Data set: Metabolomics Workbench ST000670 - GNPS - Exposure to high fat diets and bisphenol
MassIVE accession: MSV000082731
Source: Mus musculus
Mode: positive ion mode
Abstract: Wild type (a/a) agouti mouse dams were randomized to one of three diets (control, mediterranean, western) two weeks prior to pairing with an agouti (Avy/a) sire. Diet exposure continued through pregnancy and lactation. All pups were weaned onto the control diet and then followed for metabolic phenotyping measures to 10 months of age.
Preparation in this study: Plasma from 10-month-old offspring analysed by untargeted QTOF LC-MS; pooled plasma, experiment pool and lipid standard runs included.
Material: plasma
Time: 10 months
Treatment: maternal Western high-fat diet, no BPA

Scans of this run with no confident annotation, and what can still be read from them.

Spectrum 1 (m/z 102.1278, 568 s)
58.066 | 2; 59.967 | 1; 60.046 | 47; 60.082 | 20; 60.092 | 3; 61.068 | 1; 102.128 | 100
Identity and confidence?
Ion formula probably C6H16N+.

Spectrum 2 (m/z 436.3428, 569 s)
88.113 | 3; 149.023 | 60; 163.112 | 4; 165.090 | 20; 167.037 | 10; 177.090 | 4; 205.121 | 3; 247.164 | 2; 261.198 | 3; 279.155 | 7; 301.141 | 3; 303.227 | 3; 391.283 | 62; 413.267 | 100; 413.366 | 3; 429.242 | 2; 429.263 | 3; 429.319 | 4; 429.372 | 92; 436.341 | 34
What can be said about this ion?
Composition C26H46NO4+; not identified further. This scan alone may not settle the call. Much of the strong signal is not assigned to this ion.

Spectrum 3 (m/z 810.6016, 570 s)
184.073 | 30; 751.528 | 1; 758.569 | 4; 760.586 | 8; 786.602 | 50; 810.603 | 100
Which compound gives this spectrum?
Composition C46H85NO8P+; not identified further.
